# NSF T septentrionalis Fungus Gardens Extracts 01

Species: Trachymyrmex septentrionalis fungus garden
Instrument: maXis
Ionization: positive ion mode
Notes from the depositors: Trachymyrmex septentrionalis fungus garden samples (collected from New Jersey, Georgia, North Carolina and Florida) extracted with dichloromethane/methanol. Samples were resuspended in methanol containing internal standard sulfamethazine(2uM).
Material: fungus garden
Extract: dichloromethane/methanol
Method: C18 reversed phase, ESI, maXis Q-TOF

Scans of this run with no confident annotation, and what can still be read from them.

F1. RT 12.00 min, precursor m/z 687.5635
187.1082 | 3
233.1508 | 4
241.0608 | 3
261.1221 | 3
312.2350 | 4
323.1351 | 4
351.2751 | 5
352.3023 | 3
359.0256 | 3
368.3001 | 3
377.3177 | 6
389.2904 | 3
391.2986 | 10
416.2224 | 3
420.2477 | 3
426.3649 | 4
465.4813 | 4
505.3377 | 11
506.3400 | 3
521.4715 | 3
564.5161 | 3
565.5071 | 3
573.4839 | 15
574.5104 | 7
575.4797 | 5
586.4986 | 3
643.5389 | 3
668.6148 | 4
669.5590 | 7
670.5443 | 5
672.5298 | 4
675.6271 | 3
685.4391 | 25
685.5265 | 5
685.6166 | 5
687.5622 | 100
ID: Ion formula probably C40H76N2NaO5+. Another ion of the same compound would help confirm this.

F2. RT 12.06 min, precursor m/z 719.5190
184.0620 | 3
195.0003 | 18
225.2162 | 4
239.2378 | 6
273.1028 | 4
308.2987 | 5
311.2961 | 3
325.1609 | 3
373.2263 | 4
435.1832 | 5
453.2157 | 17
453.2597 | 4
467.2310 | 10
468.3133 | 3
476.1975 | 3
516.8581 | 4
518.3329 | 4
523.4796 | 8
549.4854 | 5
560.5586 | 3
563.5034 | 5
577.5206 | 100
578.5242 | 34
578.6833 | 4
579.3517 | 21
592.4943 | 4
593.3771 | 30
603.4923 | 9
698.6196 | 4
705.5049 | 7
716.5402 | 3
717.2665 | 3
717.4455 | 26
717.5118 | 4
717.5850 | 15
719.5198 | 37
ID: Ranked ion formulas (unconfirmed): C41H71N2O8+ (score 0.17, explains 56%). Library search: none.

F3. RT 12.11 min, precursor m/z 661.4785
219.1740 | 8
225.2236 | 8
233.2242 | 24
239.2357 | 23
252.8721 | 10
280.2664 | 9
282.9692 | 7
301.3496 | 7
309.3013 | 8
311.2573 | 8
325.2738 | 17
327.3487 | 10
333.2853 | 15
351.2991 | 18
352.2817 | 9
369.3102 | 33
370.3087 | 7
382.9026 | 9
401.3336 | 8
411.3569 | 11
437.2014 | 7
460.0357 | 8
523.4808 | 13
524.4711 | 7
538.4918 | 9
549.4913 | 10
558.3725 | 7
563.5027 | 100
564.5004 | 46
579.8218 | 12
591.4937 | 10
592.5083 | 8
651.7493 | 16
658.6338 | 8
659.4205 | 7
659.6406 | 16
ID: Ion formula C36H70O8P+; adduct and structure open. This scan alone may not settle the call.
